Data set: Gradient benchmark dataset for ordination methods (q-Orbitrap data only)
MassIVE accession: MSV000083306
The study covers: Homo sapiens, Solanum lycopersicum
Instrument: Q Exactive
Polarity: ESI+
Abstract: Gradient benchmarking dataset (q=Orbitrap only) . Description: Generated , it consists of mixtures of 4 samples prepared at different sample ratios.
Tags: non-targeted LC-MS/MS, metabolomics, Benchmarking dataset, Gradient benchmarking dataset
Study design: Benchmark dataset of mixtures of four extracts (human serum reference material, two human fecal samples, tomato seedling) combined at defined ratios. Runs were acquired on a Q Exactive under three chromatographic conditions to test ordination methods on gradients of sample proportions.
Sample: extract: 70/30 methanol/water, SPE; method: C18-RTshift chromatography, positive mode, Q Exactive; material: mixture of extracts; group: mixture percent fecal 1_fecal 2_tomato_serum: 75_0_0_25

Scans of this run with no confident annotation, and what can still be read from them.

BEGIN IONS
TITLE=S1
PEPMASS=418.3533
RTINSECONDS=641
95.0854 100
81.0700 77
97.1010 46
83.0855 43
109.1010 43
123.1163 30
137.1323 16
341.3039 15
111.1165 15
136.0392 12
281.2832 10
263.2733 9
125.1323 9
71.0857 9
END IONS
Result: Ranked ion formulas (unconfirmed): C23H48NO5+ (94% of fragment height); C24H52NS2+ (79% of fragment height). Under C23H48NO5+: peaks explained: 341.3039 C21H41O3+, 281.2832 C19H37O+, 137.1323 C10H17+, 125.1323 C9H17+, 111.1165 C8H15+, 109.1010 C8H13+, 97.1010 C7H13+, 95.0854 C7H11+, 83.0855 C6H11+, 81.0700 C6H9+, 71.0857 C5H11+. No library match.

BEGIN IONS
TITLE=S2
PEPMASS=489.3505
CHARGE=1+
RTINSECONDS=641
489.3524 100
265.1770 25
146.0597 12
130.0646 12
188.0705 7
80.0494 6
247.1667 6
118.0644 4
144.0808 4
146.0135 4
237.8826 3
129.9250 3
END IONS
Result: By mass alone: 144.0808 C10H10N+, 130.0646 C9H8N+, 80.0494 C5H6N+. Commonly read as 130.0646 (indole methylene), though other structures fit. No formula scored well. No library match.

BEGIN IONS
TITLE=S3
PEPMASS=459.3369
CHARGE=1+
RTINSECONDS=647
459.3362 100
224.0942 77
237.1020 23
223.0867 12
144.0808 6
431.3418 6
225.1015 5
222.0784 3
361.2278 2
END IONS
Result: Ranked ion formulas (unconfirmed): C31H43N2O+ (87% of fragment height). The first would be C31H42N2O as [M+H]+. Under C31H43N2O+: fragment formulas: 431.3418 C30H43N2+, 237.1020 C15H13N2O+, 225.1015 C14H13N2O+, 223.0867 C14H11N2O+, 144.0808 C10H10N+. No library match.

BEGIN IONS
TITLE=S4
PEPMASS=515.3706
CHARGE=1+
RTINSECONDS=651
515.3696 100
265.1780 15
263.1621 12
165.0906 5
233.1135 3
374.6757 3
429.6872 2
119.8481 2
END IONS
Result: Tentative composition C30H52NaO5+. Confidence 0.61.
Peak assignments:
165.0906: C10H13O2+
263.1621: C14H24NaO3+
265.1780: C14H26NaO3+
515.3696: C30H52NaO5+ (precursor)

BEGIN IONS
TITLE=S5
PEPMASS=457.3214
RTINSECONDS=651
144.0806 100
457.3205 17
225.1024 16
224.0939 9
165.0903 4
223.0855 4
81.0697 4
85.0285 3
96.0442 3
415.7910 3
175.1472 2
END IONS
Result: Tentative composition C31H41N2O+. Confidence 0.71.
Peak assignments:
144.0806: C10H10N+
223.0855: C14H11N2O+
225.1024: C14H13N2O+
457.3205: C31H41N2O+ (precursor)

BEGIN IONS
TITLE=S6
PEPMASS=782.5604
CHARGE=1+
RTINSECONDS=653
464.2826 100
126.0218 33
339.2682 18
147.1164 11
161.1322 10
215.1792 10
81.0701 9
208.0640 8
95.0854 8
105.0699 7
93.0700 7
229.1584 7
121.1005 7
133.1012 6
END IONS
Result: By mass alone: 161.1322 C12H17+, 147.1164 C11H15+, 105.0699 C8H9+, 95.0854 C7H11+, 93.0700 C7H9+, 81.0701 C6H9+. No formula scored well. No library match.

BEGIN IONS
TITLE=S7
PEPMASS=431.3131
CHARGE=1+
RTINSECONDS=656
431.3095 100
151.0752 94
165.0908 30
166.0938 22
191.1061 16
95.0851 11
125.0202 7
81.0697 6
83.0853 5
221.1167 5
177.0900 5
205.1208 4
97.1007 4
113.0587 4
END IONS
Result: By mass alone: 151.0752 C9H11O2+, 95.0851 C7H11+, 83.0853 C6H11+, 81.0697 C6H9+. Ranked ion formulas (unconfirmed): C25H44NaO4+ (61% of fragment height). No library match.

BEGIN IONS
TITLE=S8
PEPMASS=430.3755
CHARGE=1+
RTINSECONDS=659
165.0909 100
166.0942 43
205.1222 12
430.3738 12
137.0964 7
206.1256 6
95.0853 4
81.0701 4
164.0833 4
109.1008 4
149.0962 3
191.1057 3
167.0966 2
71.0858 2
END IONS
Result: Tentative composition C29H49O2+. What was isolated is the M+1 isotope of that ion. Confidence 0.86.

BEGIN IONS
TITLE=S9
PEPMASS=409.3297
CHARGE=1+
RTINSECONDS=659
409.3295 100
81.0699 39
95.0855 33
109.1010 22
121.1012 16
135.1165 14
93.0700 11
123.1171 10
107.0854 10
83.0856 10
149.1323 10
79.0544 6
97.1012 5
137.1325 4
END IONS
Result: Tentatively the lipid MG 22:3 (C25H44O4, [M+H]+). Confidence 0.67.
Peak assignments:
79.0544: C6H7+
81.0699: C6H9+
83.0856: C6H11+
93.0700: C7H9+
95.0855: C7H11+
97.1012: C7H13+
107.0854: C8H11+
109.1010: C8H13+
137.1325: C10H17+
149.1323: C11H17+
409.3295: C25H45O4+ (precursor)

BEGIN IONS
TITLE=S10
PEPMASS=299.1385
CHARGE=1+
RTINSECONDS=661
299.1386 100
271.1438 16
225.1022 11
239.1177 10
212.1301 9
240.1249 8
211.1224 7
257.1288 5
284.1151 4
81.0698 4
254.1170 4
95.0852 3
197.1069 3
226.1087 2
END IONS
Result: Ion C17H19N2O3+, likely [M+H]+ of C17H18N2O3; structure open. Confidence 0.78.
Peak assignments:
81.0698: C6H9+
95.0852: C7H11+
197.1069: C13H13N2+
211.1224: C14H15N2+
212.1301: C14H16N2+•
225.1022: C14H13N2O+
239.1177: C15H15N2O+
240.1249: C15H16N2O+•
254.1170: C16H16NO2+
257.1288: C15H17N2O2+
271.1438: C16H19N2O2+
284.1151: C16H16N2O3+•
299.1386: C17H19N2O3+ (precursor)

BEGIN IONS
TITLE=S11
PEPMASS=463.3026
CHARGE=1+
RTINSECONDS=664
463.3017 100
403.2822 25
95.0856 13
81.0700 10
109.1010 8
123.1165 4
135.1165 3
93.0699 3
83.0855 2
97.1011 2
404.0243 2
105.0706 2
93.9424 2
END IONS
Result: Tentative composition C25H44NaO6+.
Peak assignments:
81.0700: C6H9+
83.0855: C6H11+
93.0699: C7H9+
95.0856: C7H11+
97.1011: C7H13+
105.0706: C8H9+
109.1010: C8H13+
403.2822: C23H40NaO4+
463.3017: C25H44NaO6+ (precursor)

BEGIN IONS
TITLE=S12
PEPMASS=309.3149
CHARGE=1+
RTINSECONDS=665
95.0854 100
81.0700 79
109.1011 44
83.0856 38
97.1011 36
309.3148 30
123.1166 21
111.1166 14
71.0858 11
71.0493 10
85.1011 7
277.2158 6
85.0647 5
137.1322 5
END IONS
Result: Tentatively the lipid FOH 21:2 (C21H40O, [M+H]+). Confidence 0.50.
Peak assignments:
71.0493: C4H7O+
71.0858: C5H11+
81.0700: C6H9+
83.0856: C6H11+
85.0647: C5H9O+
85.1011: C6H13+
95.0854: C7H11+
97.1011: C7H13+
109.1011: C8H13+
111.1166: C8H15+
137.1322: C10H17+
309.3148: C21H41O+ (precursor)

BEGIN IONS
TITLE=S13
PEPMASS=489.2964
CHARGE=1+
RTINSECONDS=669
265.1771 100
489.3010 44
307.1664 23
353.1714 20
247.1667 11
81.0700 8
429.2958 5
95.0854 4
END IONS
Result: By mass alone: 81.0700 C6H9+. Ranked ion formulas (unconfirmed): C23H47NaO7P+ (94% of fragment height). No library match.

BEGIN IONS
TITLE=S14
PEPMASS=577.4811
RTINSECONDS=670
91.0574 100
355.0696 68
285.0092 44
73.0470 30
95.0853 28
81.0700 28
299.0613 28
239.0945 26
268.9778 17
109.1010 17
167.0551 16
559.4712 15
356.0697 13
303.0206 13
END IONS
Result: Mass differences fit H2O to 559.4712. By mass alone: 109.1010 C8H13+, 95.0853 C7H11+, 81.0700 C6H9+. No formula scored well. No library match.

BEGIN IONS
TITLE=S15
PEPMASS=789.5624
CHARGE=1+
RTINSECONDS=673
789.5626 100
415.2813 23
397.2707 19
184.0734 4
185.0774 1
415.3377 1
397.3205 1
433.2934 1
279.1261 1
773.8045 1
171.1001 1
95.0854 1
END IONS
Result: Likely CC(CCC(=O)O)C1CCC2C3C(O)CC4CC(OC(=O)CCC(C)C5CCC6C7CCC8CC(O)CCC8(C)C7CC(O)C56C)CCC4(C)C3CCC12C or a close isomer (C48H78O7, [M+Na]+). Confidence 0.71.
Peak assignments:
184.0734: C9H12O4+•
397.2707: C24H38NaO3+
415.2813: C24H40NaO4+
789.5626: C48H78NaO7+ (precursor)
Structure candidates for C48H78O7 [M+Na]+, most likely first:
0.13 CC(CCC(=O)O)C1CCC2C3C(O)CC4CC(OC(=O)CCC(C)C5CCC6C7CCC8CC(O)CCC8(C)C7CC(O)C56C)CCC4(C)C3CCC12C
0.08 CC(CCC(=O)OC(=O)CCC(C)C1CCC2C3C(O)CC4CC(O)CCC4(C)C3CCC12C)C1CCC2C3C(O)CC4CC(O)CCC4(C)C3CCC12C
0.08 CC(CCC(=O)OC1CCC2(C)C(CCC3C2CC(O)C2(C)C(C(C)CCC(=O)O)CCC32)C1)C1CCC2C3CCC4CC(O)CCC4(C)C3CC(O)C12C
0.06 CC(CCC(=O)OC1CCC2(C)C(C1)CC(O)C1C2CCC2(C)C(C(C)CCC(=O)O)CCC12)C1CCC2C3C(O)CC4CC(O)CCC4(C)C3CCC12C
0.06 CC(CCC(=O)OC1CC2CC(O)CCC2(C)C2CCC3(C)C(C(C)CCC(=O)O)CCC3C12)C1CCC2C3C(O)CC4CC(O)CCC4(C)C3CCC12C
0.59 something else

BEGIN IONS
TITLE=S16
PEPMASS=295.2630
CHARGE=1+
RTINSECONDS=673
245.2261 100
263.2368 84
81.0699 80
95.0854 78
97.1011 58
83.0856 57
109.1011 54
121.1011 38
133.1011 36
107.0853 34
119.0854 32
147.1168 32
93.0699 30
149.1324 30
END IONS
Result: Tentatively the lipid FA 18:1;O methyl ester (C19H36O3, [M+H-H2O]+). Confidence 0.64.
Peak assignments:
81.0699: C6H9+
83.0856: C6H11+
93.0699: C7H9+
95.0854: C7H11+
97.1011: C7H13+
107.0853: C8H11+
109.1011: C8H13+
119.0854: C9H11+
147.1168: C11H15+
149.1324: C11H17+
245.2261: C18H29+
263.2368: C18H31O+

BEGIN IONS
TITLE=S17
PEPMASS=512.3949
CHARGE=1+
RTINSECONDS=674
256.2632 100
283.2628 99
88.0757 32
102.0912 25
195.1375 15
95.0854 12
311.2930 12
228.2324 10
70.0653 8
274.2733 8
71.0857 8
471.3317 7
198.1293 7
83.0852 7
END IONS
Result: Tentative composition C29H54NO6+. Confidence 0.89.
Peak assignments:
71.0857: C5H11+
83.0852: C6H11+
95.0854: C7H11+
195.1375: C12H19O2+
228.2324: C14H30NO+
256.2632: C16H34NO+
274.2733: C16H36NO2+
283.2628: C18H35O2+

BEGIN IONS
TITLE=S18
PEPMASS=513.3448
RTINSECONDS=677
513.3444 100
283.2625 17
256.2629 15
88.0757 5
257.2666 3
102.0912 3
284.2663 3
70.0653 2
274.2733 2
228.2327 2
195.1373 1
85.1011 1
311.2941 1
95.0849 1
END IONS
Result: By mass alone: 102.0912 C5H12NO+, 95.0849 C7H11+, 88.0757 C4H10NO+, 85.1011 C6H13+, 70.0653 C4H8N+. Ranked ion formulas (unconfirmed): C32H46N2NaO2+ (78% of fragment height). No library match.

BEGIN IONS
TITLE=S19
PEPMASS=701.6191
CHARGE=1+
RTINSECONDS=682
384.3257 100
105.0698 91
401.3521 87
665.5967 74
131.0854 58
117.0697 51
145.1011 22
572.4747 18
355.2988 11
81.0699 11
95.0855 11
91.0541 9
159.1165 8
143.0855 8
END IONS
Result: Tentative composition C44H81N2O4+. Confidence 0.67.
Peak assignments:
81.0699: C6H9+
91.0541: C7H7+
95.0855: C7H11+
105.0698: C8H9+
117.0697: C9H9+
131.0854: C10H11+
143.0855: C11H11+
145.1011: C11H13+
159.1165: C12H15+
355.2988: C25H39O+
384.3257: C26H42NO+
401.3521: C26H45N2O+
665.5967: C44H77N2O2+
Structure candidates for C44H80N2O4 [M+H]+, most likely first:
0.48 CCCCCCC(O)CCCCCCCCCCC(=O)NCc1cccc(CNC(=O)CCCCCCCCCCC(O)CCCCCC)c1
0.52 something else

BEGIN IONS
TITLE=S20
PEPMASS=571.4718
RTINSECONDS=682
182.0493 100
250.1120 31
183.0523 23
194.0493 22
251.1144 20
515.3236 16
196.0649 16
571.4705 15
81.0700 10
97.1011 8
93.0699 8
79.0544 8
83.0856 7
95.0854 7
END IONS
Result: By mass alone: 97.1011 C7H13+, 95.0854 C7H11+, 93.0699 C7H9+, 83.0856 C6H11+, 81.0700 C6H9+, 79.0544 C6H7+. No formula scored well. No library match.

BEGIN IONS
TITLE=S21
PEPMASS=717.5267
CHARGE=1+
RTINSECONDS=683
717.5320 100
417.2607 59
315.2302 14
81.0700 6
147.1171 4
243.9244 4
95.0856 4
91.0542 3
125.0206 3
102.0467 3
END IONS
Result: By mass alone: 147.1171 C11H15+, 95.0856 C7H11+, 91.0542 C7H7+, 81.0700 C6H9+. Ranked ion formulas (unconfirmed): C41H74NaO8+ (93% of fragment height). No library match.

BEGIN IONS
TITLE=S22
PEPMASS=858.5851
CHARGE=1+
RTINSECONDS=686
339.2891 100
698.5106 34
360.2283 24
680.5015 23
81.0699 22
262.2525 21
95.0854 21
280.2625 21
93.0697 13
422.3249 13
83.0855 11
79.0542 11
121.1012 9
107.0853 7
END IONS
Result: Tentative composition C46H85NO11P+. Confidence 0.71.
Peak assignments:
79.0542: C6H7+
81.0699: C6H9+
83.0855: C6H11+
93.0697: C7H9+
95.0854: C7H11+
107.0853: C8H11+
262.2525: C18H32N+
280.2625: C18H34NO+
339.2891: C21H39O3+
360.2283: C18H35NO4P+
422.3249: C25H44NO4+
680.5015: C39H71NO6P+
698.5106: C39H73NO7P+
Structure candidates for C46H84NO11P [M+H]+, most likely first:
0.46 CCCCCCCCC=CCCCCCCCC(=O)OCC(COP(=O)(O)OCCNC(=O)CCCC(=O)O)OC(=O)CCCCCCCC=CCCCCCCCC
0.54 something else

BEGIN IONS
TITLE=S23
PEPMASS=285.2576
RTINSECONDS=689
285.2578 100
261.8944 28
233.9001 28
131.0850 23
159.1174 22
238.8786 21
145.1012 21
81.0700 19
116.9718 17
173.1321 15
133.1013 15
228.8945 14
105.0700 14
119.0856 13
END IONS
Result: The ion is C21H33+. Confidence 0.90.
Peak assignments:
81.0700: C6H9+
105.0700: C8H9+
119.0856: C9H11+
131.0850: C10H11+
145.1012: C11H13+
159.1174: C12H15+
173.1321: C13H17+
285.2578: C21H33+ (precursor)

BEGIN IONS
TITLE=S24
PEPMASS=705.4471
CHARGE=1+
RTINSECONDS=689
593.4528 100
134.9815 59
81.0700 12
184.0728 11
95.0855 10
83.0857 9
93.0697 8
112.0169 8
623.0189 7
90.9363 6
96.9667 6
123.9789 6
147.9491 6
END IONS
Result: Ion C38H67NaO8P+, likely [M+Na]+ of C38H67O8P; structure open. Confidence 0.92.
Peak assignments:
81.0700: C6H9+
83.0857: C6H11+
93.0697: C7H9+
95.0855: C7H11+
134.9815: CH5NaO4P+
184.0728: C9H12O4+•
Structure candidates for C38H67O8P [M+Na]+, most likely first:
0.23 CCC=CCC=CCC=CCCCCCCCC(=O)OC(COC(=O)CCCCCCCC=CCCCCCC)COP(=O)(O)OC
0.15 CCC=CCC=CCC=CCC=CCCC(=O)OC(COC(=O)CCCCCCCCCCCCCCCCC)COP(=O)(O)OC
0.10 CCC=CCC=CCC=CCCCCCCCCCC(=O)OC(COC(=O)CCCCCCCC=CCCCC)COP(=O)(O)OC
0.05 CCCCC=CCC=CCCCCCCCC(=O)OCC(COP(=O)(O)OC)OC(=O)CCCCCCCC=CCC=CCCCC
0.47 something else

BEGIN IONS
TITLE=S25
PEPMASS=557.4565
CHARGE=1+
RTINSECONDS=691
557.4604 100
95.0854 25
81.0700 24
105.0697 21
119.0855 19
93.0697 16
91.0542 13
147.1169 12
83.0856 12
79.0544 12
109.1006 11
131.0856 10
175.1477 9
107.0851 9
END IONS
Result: Ranked ion formulas (unconfirmed): C36H61O4+ (85% of fragment height). Under C36H61O4+: peaks explained: 175.1477 C13H19+, 147.1169 C11H15+, 131.0856 C10H11+, 119.0855 C9H11+, 109.1006 C8H13+, 107.0851 C8H11+, 105.0697 C8H9+, 95.0854 C7H11+, 93.0697 C7H9+, 91.0542 C7H7+, 83.0856 C6H11+, 81.0700 C6H9+, 79.0544 C6H7+. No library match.

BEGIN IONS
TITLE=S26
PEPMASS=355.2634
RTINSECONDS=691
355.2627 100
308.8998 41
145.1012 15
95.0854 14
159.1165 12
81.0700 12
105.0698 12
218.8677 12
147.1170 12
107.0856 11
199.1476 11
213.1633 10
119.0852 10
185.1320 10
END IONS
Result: The ion is C24H35O2+. Confidence 0.99.
Peak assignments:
81.0700: C6H9+
95.0854: C7H11+
105.0698: C8H9+
107.0856: C8H11+
119.0852: C9H11+
145.1012: C11H13+
147.1170: C11H15+
159.1165: C12H15+
185.1320: C14H17+
199.1476: C15H19+
213.1633: C16H21+
355.2627: C24H35O2+ (precursor)

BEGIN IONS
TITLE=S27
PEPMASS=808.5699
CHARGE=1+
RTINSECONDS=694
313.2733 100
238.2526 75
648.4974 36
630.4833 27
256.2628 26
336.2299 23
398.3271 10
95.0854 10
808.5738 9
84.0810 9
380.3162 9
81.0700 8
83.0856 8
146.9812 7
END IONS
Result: By mass alone: 95.0854 C7H11+, 84.0810 C5H10N+, 83.0856 C6H11+, 81.0700 C6H9+. No formula scored well. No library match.

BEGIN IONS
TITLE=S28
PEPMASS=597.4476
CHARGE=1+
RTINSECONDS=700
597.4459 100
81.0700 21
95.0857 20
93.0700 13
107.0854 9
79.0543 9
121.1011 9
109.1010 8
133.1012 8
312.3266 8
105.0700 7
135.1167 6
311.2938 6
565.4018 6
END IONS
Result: Ranked ion formulas (unconfirmed): C33H61N2O7+ (81% of fragment height). Under C33H61N2O7+: fragment formulas: 312.3266 C20H42NO+, 311.2938 C20H39O2+, 109.1010 C8H13+, 107.0854 C8H11+, 105.0700 C8H9+, 95.0857 C7H11+, 93.0700 C7H9+, 81.0700 C6H9+, 79.0543 C6H7+. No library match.

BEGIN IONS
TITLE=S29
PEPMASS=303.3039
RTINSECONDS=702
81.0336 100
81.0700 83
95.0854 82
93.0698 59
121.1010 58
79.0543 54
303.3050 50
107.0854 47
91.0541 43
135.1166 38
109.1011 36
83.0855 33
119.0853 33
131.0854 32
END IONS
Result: The ion is C22H39+. May be an in-source fragment. Confidence 0.98.
Peak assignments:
79.0543: C6H7+
81.0700: C6H9+
83.0855: C6H11+
91.0541: C7H7+
93.0698: C7H9+
95.0854: C7H11+
107.0854: C8H11+
109.1011: C8H13+
119.0853: C9H11+
303.3050: C22H39+ (precursor)
